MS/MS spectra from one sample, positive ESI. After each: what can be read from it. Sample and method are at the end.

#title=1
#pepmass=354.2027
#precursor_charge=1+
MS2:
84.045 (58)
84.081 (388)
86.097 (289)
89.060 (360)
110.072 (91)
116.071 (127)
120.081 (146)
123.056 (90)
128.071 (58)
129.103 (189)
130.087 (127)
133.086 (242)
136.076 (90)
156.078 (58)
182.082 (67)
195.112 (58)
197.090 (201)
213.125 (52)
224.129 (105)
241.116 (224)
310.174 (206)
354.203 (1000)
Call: Best ion formula, uncertain: C17H28N3O5+. This spectrum alone may not be enough to confirm it. Retention 59 s.
Peaks:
354.203: precursor
224.129: C12H18NO3+ loss of C5H10N2O2
213.125: C10H17N2O3+ loss of C7H11NO2
195.112: C10H15N2O2+ loss of C7H13NO3
182.082: C9H12NO3+ loss of C8H16N2O2
156.078: C6H10N3O2+ loss of C11H18O3
136.076: C8H10NO+
130.087: C6H12NO2+
129.103: C6H13N2O+
128.071: C6H10NO2+
123.056: C6H7N2O+
120.081: C8H10N+
116.071: C5H10NO2+
110.072: C5H8N3+
86.097: C5H12N+
84.081: C5H10N+
84.045: C4H6NO+
Chance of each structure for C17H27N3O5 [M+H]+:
11% O=C(O)CCCCCCCCCC(=O)NC(Cc1cnc[nH]1)C(=O)O (in silico)
89% something else

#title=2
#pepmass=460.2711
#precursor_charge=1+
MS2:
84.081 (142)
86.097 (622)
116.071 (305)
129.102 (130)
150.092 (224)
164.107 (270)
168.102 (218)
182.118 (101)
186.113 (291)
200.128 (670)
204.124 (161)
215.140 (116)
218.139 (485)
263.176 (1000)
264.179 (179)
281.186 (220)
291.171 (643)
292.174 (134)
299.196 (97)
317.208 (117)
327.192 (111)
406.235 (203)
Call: Best ion formula, uncertain: C26H38NO6+. This spectrum alone may not be enough to confirm it. Retention 59 s.
Peaks:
406.235: C23H34O6+•
218.139: C10H20NO4+
204.124: C9H18NO4+
200.128: C10H18NO3+
186.113: C9H16NO3+
182.118: C10H16NO2+
168.102: C9H14NO2+
164.107: C10H14NO+
150.092: C9H12NO+
116.071: C5H10NO2+
86.097: C5H12N+
84.081: C5H10N+
Chance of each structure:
10% CC(=O)OC(C)C=CC(=O)NC1CC(C)C(CC=C(C)C=CC2OCCC3(CO3)C2O)OC1C as [M+H-H2O]+
6% Spliceostatin E, CC(=O)OC(C)C=CC(=O)NC1CC(C)C(CC=C(C)C=CC2CC(C)=CC(=O)O2)OC1C as [M+H]+
84% something else

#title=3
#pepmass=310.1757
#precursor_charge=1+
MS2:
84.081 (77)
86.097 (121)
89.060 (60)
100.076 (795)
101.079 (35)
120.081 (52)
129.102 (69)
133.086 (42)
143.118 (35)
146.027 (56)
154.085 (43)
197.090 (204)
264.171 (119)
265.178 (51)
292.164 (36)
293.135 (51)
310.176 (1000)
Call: Best ion formula, uncertain: C13H25N3NaO4+. Retention 60 s.
Peaks:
310.176: precursor
292.164: C13H23N3NaO3+ loss of H2O
197.090: C7H14N2NaO3+ loss of C6H11NO
154.085: C6H13NNaO2+ loss of C7H12N2O2
143.118: C7H15N2O+ loss of C6H10NNaO3
133.086: C6H13O3+ loss of C7H12N3NaO
129.102: C6H13N2O+ loss of C7H12NNaO3
120.081: C8H10N+ loss of C5H15N2NaO4
100.076: C5H10NO+
89.060: C4H9O2+
86.097: C5H12N+
84.081: C5H10N+

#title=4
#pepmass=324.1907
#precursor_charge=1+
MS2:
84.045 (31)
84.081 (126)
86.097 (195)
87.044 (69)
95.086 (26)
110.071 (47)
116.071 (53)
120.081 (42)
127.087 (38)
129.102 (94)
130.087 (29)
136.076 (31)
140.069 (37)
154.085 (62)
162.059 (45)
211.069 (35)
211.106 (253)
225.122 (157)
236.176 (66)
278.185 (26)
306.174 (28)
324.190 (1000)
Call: Ion C14H27N3NaO4+, likely [M+Na]+ of C14H27N3O4; structure open. Retention 60 s.
Peaks:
324.190: precursor
278.185: C13H25N3NaO2+ loss of CH2O2
236.176: C13H22N3O+ loss of CH5NaO3
225.122: C9H18N2NaO3+ loss of C5H9NO
211.106: C8H16N2NaO3+ loss of C6H11NO
211.069: C7H12N2NaO4+ loss of C7H15N
154.085: C6H13NNaO2+ loss of C8H14N2O2
140.069: C5H11NNaO2+ loss of C9H16N2O2
136.076: C8H10NO+ loss of C6H17N2NaO3
130.087: C6H12NO2+ loss of C8H15N2NaO2
129.102: C6H13N2O+ loss of C8H14NNaO3
127.087: C6H11N2O+ loss of C8H16NNaO3
120.081: C8H10N+
116.071: C5H10NO2+
110.071: C5H8N3+
95.086: C7H11+
87.044: C4H7O2+
86.097: C5H12N+
84.081: C5H10N+
84.045: C4H6NO+

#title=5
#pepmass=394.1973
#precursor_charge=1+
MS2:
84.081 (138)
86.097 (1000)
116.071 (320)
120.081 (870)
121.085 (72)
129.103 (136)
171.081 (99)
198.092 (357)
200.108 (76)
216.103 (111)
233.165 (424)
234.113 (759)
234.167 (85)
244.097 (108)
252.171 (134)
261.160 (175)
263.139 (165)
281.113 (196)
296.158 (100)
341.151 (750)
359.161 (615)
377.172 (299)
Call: Precursor loses NH3 to 377.172, H2O + NH3 to 359.161. Formula candidates: C19H28N3O6+ (94% of fragment height). Assuming C19H28N3O6+: assigned ions: 377.172 C19H25N2O6+, 359.161 C19H23N2O5+, 341.151 C19H21N2O4+, 281.113 C13H17N2O5+, 263.139 C14H19N2O3+, 261.160 C15H21N2O2+, 252.171 C13H22N3O2+, 244.097 C14H14NO3+, 234.113 C13H16NO3+, 233.165 C14H21N2O+, 216.103 C13H14NO2+, 200.108 C13H14NO+, 198.092 C13H12NO+, 171.081 C12H11O+, 129.103 C6H13N2O+, 120.081 C8H10N+, 116.071 C5H10NO2+, 86.097 C5H12N+, 84.081 C5H10N+. Retention 61 s.

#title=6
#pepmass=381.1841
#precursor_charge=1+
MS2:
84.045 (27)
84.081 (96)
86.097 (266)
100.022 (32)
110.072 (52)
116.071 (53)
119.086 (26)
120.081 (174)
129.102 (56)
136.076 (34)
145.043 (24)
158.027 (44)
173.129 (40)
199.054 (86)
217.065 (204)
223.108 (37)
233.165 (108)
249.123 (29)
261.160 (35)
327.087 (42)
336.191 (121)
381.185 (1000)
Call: Ion C15H29N2O9+, likely [M+H]+ of C15H28N2O9; structure open. A better scan would help confirm this. Retention 62 s.
Peaks:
381.185: precursor
249.123: C13H17N2O3+ loss of C2H12O6
233.165: C14H21N2O+ loss of CH8O8
173.129: C8H17N2O2+
136.076: C8H10NO+
129.102: C6H13N2O+
120.081: C8H10N+
119.086: C9H11+
116.071: C5H10NO2+
86.097: C5H12N+
84.081: C5H10N+
84.045: C4H6NO+

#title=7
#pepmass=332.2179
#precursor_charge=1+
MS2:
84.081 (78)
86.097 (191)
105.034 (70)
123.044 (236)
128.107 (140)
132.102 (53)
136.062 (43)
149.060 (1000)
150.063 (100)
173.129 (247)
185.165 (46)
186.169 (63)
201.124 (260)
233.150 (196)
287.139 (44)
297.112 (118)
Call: Best ion formula, uncertain: C15H30N3O5+. Retention 64 s.
Peaks:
233.150: C10H21N2O4+ loss of C5H9NO
201.124: C9H17N2O3+ loss of C6H13NO2
185.165: C10H21N2O+ loss of C5H9NO4
173.129: C8H17N2O2+ loss of C7H13NO3
149.060: C9H9O2+ loss of C6H21N3O3
132.102: C6H14NO2+
128.107: C7H14NO+
123.044: C7H7O2+
105.034: C7H5O+
86.097: C5H12N+
84.081: C5H10N+
Chance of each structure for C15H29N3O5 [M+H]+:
15% Ser-Ile-Ile, CCC(C)C(NC(=O)C(NC(=O)C(N)CO)C(C)CC)C(=O)O
9% Thr-Val-Leu, CC(C)CC(NC(=O)C(NC(=O)C(N)C(C)O)C(C)C)C(=O)O
9% Ser-Ile-Leu, CCC(C)C(NC(=O)C(N)CO)C(=O)NC(CC(C)C)C(=O)O
8% Ser-Leu-Leu, CC(C)CC(NC(=O)C(CC(C)C)NC(=O)C(N)CO)C(=O)O
5% Ser-Leu-Ile, CCC(C)C(NC(=O)C(CC(C)C)NC(=O)C(N)CO)C(=O)O
54% something else

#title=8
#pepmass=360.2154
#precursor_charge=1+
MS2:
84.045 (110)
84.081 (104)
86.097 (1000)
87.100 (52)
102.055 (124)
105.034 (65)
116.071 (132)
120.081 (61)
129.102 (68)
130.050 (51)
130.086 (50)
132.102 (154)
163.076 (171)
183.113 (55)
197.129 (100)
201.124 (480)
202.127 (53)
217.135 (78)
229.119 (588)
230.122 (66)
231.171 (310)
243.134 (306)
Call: Best ion formula, uncertain: C16H30N3O6+. A better scan would help confirm this. Retention 64 s.
Peaks:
243.134: C11H19N2O4+ loss of C5H11NO2
231.171: C11H23N2O3+ loss of C5H7NO3
229.119: C10H17N2O4+ loss of C6H13NO2
217.135: C13H17N2O+ loss of C3H13NO5
201.124: C9H17N2O3+ loss of C7H13NO3
197.129: C10H17N2O2+ loss of C6H13NO4
183.113: C9H15N2O2+ loss of C7H15NO4
163.076: C10H11O2+ loss of C6H19N3O4
132.102: C6H14NO2+
130.086: C6H12NO2+
130.050: C5H8NO3+
129.102: C6H13N2O+
120.081: C8H10N+
116.071: C5H10NO2+
105.034: C7H5O+
102.055: C4H8NO2+
86.097: C5H12N+
84.081: C5H10N+
84.045: C4H6NO+
Chance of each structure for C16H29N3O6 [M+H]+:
5% Ile-Ile-Asp, CCC(C)C(N)C(=O)NC(C(=O)NC(CC(=O)O)C(=O)O)C(C)CC
4% Ile-Leu-Asp, CCC(C)C(N)C(=O)NC(CC(C)C)C(=O)NC(CC(=O)O)C(=O)O
4% Leu-Ile-Asp, CCC(C)C(NC(=O)C(N)CC(C)C)C(=O)NC(CC(=O)O)C(=O)O
3% Leu-Leu-Asp, CC(C)CC(N)C(=O)NC(CC(C)C)C(=O)NC(CC(=O)O)C(=O)O
84% something else

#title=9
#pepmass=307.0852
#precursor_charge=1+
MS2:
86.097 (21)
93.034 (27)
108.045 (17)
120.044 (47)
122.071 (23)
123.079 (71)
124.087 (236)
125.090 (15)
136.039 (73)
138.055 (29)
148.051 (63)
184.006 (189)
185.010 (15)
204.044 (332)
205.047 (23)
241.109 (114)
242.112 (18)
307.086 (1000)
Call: [M+H]+ of C13H14N4O3S, probably Cc1cc(C)nc(NS(=O)(=O)c2ccc(NC=O)cc2)n1. Likely class: Benzene and substituted derivatives. Retention 66 s.
Peaks:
307.086: precursor
241.109: C13H13N4O+ loss of H2O2S
204.044: C6H10N3O3S+ loss of C7H5N
184.006: C7H6NO3S+ (piece *S(=O)(=O)c1ccc(NC=O)cc1)
148.051: C7H6N3O+ loss of C6H9NO2S
138.055: C7H8NO2+ loss of C6H7N3OS
136.039: C7H6NO2+ loss of C6H9N3OS
124.087: C6H10N3+ (piece *Nc1nc(C)cc(C)n1)
123.079: C6H9N3+•
122.071: C6H8N3+ (piece *Nc1nc(C)cc(C)n1)
120.044: C7H6NO+ (piece *c1ccc(NC=O)cc1)
108.045: C6H6NO+ loss of C7H9N3O2S
93.034: C6H5O+
Chance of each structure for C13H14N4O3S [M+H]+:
73% Cc1cc(C)nc(NS(=O)(=O)c2ccc(NC=O)cc2)n1
27% something else

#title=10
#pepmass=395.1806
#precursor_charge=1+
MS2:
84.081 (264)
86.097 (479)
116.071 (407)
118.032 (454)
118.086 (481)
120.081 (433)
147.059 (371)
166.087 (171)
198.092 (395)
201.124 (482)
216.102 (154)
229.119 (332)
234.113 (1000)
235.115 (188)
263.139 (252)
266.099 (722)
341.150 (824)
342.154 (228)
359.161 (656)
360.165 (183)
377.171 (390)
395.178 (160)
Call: Ion C19H27N2O7+, likely [M+H]+ of C19H26N2O7; structure open. Retention 66 s.
Peaks:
395.178: precursor
377.171: C19H25N2O6+ loss of H2O
359.161: C19H23N2O5+ loss of 2 H2O
341.150: C19H21N2O4+ loss of 3 H2O
263.139: C14H19N2O3+ loss of C5H8O4
234.113: C13H16NO3+ loss of C6H11NO4
229.119: C10H17N2O4+ loss of C9H10O3
216.102: C13H14NO2+ loss of C6H13NO5
201.124: C9H17N2O3+ loss of C10H10O4
198.092: C13H12NO+ loss of C6H15NO6
166.087: C9H12NO2+
120.081: C8H10N+
118.086: C5H12NO2+
116.071: C5H10NO2+
86.097: C5H12N+
84.081: C5H10N+

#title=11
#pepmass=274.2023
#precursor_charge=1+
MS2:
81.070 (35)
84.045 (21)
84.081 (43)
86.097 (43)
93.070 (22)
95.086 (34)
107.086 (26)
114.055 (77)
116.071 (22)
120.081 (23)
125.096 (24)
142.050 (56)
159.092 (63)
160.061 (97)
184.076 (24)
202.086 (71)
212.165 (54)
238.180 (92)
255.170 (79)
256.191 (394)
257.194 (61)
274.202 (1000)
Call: Ion C14H28NO4+, likely [M+H]+ of C14H27NO4; structure open. Retention 66 s.
Peaks:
274.202: precursor
256.191: C14H26NO3+ loss of H2O
238.180: C14H24NO2+ loss of 2 H2O
212.165: C12H22NO2+ loss of C2H6O2
160.061: C6H10NO4+ loss of C8H18
142.050: C6H8NO3+ loss of C8H20O
125.096: C8H13O+ loss of C6H15NO3
120.081: C8H10N+ loss of C6H18O4
116.071: C5H10NO2+ loss of C9H18O2
114.055: C5H8NO2+ loss of C9H20O2
107.086: C8H11+ loss of C6H17NO4
95.086: C7H11+ loss of C7H17NO4
93.070: C7H9+ loss of C7H19NO4
86.097: C5H12N+ loss of C9H16O4
84.081: C5H10N+ loss of C9H18O4
84.045: C4H6NO+ loss of C10H22O3
81.070: C6H9+ loss of C8H19NO4

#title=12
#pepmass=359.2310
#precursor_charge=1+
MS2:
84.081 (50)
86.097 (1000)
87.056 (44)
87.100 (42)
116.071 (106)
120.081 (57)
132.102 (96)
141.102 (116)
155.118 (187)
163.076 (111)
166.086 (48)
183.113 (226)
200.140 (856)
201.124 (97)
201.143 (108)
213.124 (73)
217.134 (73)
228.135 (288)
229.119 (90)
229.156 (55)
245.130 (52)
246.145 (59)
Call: Tentatively Asn-Leu-Ile, CCC(C)C(NC(=O)C(CC(C)C)NC(=O)C(N)CC(N)=O)C(=O)O or a related isomer (C16H30N4O5, [M+H]+). Likely class: Polypeptides. Retention 67 s.
Peaks:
246.145: C10H20N3O4+ loss of C6H11NO
245.130: C14H17N2O2+ loss of C2H14N2O3
229.156: C11H21N2O3+ loss of C5H10N2O2
229.119: C10H17N2O4+ loss of C6H14N2O
228.135: C10H18N3O3+ loss of C6H13NO2
217.134: C13H17N2O+ loss of C3H14N2O4
213.124: C10H17N2O3+ loss of C6H14N2O2
201.124: C9H17N2O3+ loss of C7H14N2O2
200.140: C9H18N3O2+ loss of C7H13NO3
183.113: C9H15N2O2+ loss of C7H16N2O3
166.086: C9H12NO2+ loss of C7H19N3O3
163.076: C10H11O2+ loss of C6H20N4O3
155.118: C8H15N2O+
141.102: C7H13N2O+
132.102: C6H14NO2+
120.081: C8H10N+
116.071: C5H10NO2+
87.056: C3H7N2O+
86.097: C5H12N+
84.081: C5H10N+

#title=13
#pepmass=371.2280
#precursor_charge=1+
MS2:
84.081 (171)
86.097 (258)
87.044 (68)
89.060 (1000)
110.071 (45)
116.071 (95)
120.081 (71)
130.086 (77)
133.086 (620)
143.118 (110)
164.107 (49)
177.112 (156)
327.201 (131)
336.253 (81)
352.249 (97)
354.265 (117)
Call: Fragments with one fitting formula: 120.081 C8H10N+, 116.071 C5H10NO2+, 89.060 C4H9O2+, 87.044 C4H7O2+, 86.097 C5H12N+, 84.081 C5H10N+. Formula candidates: C17H31N4O5+ (84% of fragment height). Retention 68 s.

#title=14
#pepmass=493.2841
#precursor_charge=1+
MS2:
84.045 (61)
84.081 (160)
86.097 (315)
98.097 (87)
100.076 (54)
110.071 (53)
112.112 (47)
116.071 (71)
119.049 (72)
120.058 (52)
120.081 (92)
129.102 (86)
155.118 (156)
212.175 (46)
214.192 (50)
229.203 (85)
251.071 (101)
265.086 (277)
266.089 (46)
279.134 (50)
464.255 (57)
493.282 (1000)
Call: Best ion formula, uncertain: C28H37N4O4+. Retention 69 s.
Peaks:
493.282: precursor
464.255: C27H34N3O4+ loss of CH3N
279.134: C14H19N2O4+
265.086: C17H13O3+
251.071: C16H11O3+
229.203: C11H25N4O+
214.192: C11H24N3O+
212.175: C11H22N3O+
155.118: C8H15N2O+
129.102: C6H13N2O+
120.081: C8H10N+
120.058: C8H8O+•
119.049: C8H7O+
116.071: C5H10NO2+
112.112: C7H14N+
110.071: C5H8N3+
100.076: C5H10NO+
98.097: C6H12N+
86.097: C5H12N+
84.081: C5H10N+
84.045: C4H6NO+
Chance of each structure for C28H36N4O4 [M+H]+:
21% O=C1C2c3cc(ccc3OC2c2ccc(O)cc2)C2CC(O)=NCCCN1CCCCNCCCN2
79% something else

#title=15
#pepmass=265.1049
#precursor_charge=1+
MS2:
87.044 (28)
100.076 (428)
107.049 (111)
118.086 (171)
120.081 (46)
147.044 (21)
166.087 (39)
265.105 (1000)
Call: Fragments with one fitting formula: 120.081 C8H10N+, 118.086 C5H12NO2+, 87.044 C4H7O2+. Retention 72 s.

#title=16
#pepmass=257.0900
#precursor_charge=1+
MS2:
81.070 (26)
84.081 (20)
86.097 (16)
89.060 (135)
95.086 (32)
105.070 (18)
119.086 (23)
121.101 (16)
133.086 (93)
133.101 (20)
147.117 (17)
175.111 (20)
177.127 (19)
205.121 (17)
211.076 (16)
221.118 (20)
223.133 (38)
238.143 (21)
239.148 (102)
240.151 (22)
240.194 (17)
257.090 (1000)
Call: Ion formula C12H14N2NaO3+; adduct and structure open. Another ion of the same compound would help confirm this. Retention 75 s.

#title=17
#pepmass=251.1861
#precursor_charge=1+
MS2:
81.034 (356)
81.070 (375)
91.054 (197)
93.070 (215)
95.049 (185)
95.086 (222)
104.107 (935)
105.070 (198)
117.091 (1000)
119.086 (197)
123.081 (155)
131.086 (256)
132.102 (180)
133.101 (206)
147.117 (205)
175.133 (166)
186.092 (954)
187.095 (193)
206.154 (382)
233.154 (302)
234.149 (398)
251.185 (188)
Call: Fragments with one fitting formula: 104.107 C5H14NO+. Retention 77 s.

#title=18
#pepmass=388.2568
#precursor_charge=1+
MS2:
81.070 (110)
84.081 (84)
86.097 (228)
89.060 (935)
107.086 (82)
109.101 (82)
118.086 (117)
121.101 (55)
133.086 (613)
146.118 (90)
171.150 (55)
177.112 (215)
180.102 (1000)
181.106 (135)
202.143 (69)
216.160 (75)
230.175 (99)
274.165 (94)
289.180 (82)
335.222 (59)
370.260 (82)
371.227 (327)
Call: Ion C20H35N3NaO3+, likely [M+Na]+ of C20H35N3O3; structure open. Retention 78 s.
Peaks:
289.180: C18H25O3+ loss of C2H10N3Na
230.175: C12H24NO3+ loss of C8H11N2Na
216.160: C11H22NO3+ loss of C9H13N2Na
202.143: C10H20NO3+ loss of C10H15N2Na
180.102: C10H14NO2+
171.150: C9H19N2O+
146.118: C7H16NO2+
121.101: C9H13+
118.086: C5H12NO2+
109.101: C8H13+
107.086: C8H11+
86.097: C5H12N+
84.081: C5H10N+
81.070: C6H9+

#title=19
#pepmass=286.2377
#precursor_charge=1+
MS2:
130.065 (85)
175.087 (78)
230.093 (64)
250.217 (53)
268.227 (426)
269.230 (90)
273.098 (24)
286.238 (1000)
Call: Precursor loses H2O to 268.227, 2 H2O to 250.217. Formula candidates: C16H32NO3+ (49% of fragment height). The first would be C16H31NO3 as [M+H]+. Assuming C16H32NO3+: fragments: 268.227 C16H30NO2+, 250.217 C16H28NO+. Retention 80 s.

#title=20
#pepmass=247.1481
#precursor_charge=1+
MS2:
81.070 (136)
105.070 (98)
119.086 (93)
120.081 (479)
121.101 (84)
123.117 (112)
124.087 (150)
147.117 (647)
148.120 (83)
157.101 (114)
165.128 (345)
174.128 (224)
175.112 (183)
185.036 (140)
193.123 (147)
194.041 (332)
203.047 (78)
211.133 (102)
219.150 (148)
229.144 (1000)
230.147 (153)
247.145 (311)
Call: Fragments with one fitting formula: 123.117 C9H15+, 81.070 C6H9+. Retention 82 s.

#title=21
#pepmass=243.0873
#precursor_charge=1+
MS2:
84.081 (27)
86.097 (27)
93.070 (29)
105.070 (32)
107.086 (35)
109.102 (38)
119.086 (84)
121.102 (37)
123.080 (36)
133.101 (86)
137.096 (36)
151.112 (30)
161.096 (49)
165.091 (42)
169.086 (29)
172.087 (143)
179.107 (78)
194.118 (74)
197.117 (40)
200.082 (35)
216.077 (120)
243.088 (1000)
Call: Tentatively lumichrome, Cc1cc2nc3[nH]c(=O)[nH]c(=O)c3nc2cc1C (C12H10N4O2, [M+H]+). Retention 82 s.

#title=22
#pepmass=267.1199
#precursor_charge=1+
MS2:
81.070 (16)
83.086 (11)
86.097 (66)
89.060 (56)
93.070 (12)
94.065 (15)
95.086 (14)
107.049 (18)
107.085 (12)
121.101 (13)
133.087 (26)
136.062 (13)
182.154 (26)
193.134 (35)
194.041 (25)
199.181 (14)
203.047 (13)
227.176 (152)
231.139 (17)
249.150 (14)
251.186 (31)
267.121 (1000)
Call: Fragments with one fitting formula: 133.087 C6H13O3+, 121.101 C9H13+, 107.085 C8H11+, 95.086 C7H11+, 94.065 C6H8N+, 93.070 C7H9+, 89.060 C4H9O2+, 86.097 C5H12N+, 83.086 C6H11+, 81.070 C6H9+. Retention 85 s.

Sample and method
Acquired on: Q Exactive
Method: C18 UHPLC, Q Exactive, positive mode
Run type: blank
Data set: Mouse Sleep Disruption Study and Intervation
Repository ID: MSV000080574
